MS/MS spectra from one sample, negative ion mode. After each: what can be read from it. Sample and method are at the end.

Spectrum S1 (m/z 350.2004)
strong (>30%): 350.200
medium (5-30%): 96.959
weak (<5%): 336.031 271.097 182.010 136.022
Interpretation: Tentative formulas, best first: C16H32NO5S-, score 0.31. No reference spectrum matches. Observed at 30 s. Collision energy 30.

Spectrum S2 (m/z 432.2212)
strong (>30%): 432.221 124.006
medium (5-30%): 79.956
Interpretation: Tentative formulas, best first: C24H34NO4S-, score 0.88. The first would be C24H35NO4S as [M-H]-. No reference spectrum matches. Observed at 31 s. Collision energy 30.

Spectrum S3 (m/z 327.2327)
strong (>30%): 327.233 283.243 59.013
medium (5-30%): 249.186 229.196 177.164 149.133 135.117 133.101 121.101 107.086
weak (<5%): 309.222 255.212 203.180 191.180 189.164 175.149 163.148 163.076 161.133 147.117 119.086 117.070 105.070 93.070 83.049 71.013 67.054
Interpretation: No confident formula. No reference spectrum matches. Observed at 31 s. Collision energy 30.

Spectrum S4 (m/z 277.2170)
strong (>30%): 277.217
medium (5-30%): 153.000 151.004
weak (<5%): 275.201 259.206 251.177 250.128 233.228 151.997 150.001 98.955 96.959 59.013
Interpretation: Composition C18H29O2-; not identified further. Observed at 32 s. Collision energy 30.

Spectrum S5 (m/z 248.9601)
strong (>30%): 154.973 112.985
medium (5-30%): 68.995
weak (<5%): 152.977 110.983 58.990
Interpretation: Reads as inorganic or metal-containing ion. Estimated probability 0.80. Observed at 33 s. Collision energy 30.

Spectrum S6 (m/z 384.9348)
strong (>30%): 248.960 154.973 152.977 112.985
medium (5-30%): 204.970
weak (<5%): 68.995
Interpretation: Reads as inorganic or metal-containing ion. Estimated probability 0.80. Observed at 33 s. Collision energy 30.

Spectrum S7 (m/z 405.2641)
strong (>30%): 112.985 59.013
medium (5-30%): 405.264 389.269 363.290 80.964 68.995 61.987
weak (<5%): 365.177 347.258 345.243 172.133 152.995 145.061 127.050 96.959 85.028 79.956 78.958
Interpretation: Ion formula probably C24H37O5-. This spectrum alone may not be enough to confirm it. Estimated probability 0.81. Observed at 35 s. Collision energy 30.

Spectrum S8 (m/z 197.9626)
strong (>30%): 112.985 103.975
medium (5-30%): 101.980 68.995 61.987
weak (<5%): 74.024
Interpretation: Reads as inorganic or metal-containing ion. Estimated probability 0.80. Observed at 37 s. Collision energy 30.

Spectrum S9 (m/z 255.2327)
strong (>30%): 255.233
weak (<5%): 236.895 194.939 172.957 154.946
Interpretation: Likely formula C16H32O2 ([M-H]-, ion C16H31O2-). Observed at 39 s. Collision energy 30.

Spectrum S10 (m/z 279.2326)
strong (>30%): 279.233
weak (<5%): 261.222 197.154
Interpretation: Neutral losses: H2O to 261.222. Likely the lipid FA 18:2 (C18H32O2, [M-H]-). This scan alone may not settle the call. Estimated probability 0.71. Observed at 40 s. Collision energy 30.

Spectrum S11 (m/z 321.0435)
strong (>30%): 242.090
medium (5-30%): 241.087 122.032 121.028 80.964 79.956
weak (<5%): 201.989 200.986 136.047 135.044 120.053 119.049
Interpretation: Likely formula C15H14O6S ([M-H]-, ion C15H13O6S-). Some main peaks are unassigned, so the spectrum may be mixed. Observed at 43 s. Collision energy 30.

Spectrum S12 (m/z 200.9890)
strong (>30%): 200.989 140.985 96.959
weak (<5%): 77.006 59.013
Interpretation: Reads as inorganic or metal-containing ion. Estimated probability 0.80. Observed at 44 s. Collision energy 30.

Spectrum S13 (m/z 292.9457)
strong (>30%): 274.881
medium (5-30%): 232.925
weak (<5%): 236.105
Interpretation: Reads as inorganic or metal-containing ion. Estimated probability 0.80. The spectrum may be mixed. Observed at 46 s. Collision energy 30.

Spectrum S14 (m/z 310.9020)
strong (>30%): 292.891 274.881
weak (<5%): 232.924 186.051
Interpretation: Tentative formulas, best first: C5H5Cl2O9S-, score 0.11. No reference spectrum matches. Observed at 47 s. Collision energy 30.

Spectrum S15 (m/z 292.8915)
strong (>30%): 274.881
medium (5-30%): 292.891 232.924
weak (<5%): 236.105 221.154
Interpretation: Reads as inorganic or metal-containing ion. Estimated probability 0.80. Observed at 48 s. Collision energy 30.

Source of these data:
Organism or sample type: Mus musculus
Acquired on: Thermo Q Exactive HF-X Orbitrap
Genotype: hepatic Pptc7 knockout
Extract: acetonitrile/methanol/water 4/4/2
Treatment: fasting 18 h
Method: HILIC negative mode
Material: Liver
Study: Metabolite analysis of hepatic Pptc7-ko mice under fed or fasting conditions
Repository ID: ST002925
